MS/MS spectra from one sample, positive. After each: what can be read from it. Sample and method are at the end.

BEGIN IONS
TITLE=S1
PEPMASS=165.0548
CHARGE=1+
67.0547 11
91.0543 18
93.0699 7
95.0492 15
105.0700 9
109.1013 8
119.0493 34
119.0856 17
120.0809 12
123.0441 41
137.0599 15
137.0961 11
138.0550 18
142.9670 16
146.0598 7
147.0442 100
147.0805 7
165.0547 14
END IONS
Losses from the precursor: H2O to 147.0442, C2H2O to 123.0441, CH2O2 to 119.0493, C2H2O3 to 91.0543. Ranked ion formulas (unconfirmed): C9H9O3+ (score 0.95, explains 59%). If right, neutral C9H8O3, [M+H]+. Under C9H9O3+: fragments: 147.0442 C9H7O2+, 137.0599 C8H9O2+, 123.0441 C7H7O2+, 119.0493 C8H7O+, 95.0492 C6H7O+, 93.0699 C7H9+, 91.0543 C7H7+, 67.0547 C5H7+. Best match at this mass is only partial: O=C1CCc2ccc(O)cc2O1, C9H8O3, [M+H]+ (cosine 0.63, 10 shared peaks). Eluted at 9.0 min.

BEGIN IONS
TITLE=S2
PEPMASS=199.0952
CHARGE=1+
69.0702 14 C5H9+ loss of C5H6O4
74.0968 41
79.0546 12 C6H7+ loss of C4H8O4
81.0702 15 C6H9+ loss of C4H6O4
83.0857 16 C6H11+ loss of C4H4O4
93.0701 30 C7H9+ loss of C3H6O4
95.0492 27 C6H7O+ loss of C4H8O3
100.0756 15
107.0857 18 C8H11+ loss of C2H4O4
121.1012 13 C9H13+ loss of CH2O4
123.0443 20 C7H7O2+ loss of C3H8O2
126.9721 15
135.0806 29 C9H11O+ loss of CH2O2 + H2O
140.0469 100 C7H8O3+•
153.0911 29 C9H13O2+ loss of CH2O2
155.0704 34 C8H11O3+ loss of C2H4O
163.0755 22 C10H11O2+ loss of 2 H2O
181.0857 30 C10H13O3+ loss of H2O
END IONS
Ion formula probably C10H15O4+. Eluted at 8.9 min.

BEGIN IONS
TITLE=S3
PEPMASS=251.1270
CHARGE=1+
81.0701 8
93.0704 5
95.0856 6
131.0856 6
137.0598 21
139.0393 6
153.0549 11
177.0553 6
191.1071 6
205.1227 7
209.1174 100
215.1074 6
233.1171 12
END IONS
Probably not a sample metabolite as such: magnesium adduct ion, MgC14H17N3+. Eluted at 9.0 min.

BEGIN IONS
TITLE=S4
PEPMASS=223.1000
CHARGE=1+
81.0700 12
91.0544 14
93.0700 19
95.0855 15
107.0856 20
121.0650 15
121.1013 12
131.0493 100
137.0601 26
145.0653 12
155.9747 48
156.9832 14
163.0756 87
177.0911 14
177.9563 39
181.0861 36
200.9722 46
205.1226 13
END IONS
By mass alone: 121.1013 C9H13+, 107.0856 C8H11+, 95.0855 C7H11+, 93.0700 C7H9+, 91.0544 C7H7+, 81.0700 C6H9+. Eluted at 8.9 min.

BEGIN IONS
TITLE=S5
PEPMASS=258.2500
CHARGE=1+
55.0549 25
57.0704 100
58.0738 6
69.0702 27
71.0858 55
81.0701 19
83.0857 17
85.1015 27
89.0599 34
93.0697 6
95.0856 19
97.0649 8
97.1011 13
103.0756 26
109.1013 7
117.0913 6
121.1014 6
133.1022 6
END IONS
By mass alone: 57.0704 C4H9+, 55.0549 C4H7+. Eluted at 8.9 min.

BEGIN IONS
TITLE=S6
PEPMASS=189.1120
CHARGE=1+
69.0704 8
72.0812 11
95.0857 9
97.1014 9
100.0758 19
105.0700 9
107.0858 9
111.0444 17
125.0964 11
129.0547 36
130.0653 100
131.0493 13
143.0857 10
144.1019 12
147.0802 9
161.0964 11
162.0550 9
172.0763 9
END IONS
C9H17O4+; most likely C9H16O4 as [M+H]+. No structure assigned. Some main peaks are unassigned, so the spectrum may be mixed. Eluted at 8.9 min.

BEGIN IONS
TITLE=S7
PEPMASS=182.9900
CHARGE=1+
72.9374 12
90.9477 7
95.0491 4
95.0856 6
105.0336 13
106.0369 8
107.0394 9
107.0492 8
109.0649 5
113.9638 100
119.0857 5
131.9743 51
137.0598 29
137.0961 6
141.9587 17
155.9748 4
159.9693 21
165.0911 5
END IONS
Likely inorganic or metal-containing ion. A better scan would help confirm this. Eluted at 9.0 min.

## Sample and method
Species: Homo sapiens
Acquired on: Q Exactive
Run details: material: urine; clinical group: healthy; method: C18 positive ESI, Q Exactive; extract: methanol
Data set: Amerindians UrbanizationGradient
Tags: feces, urine, skin, urban
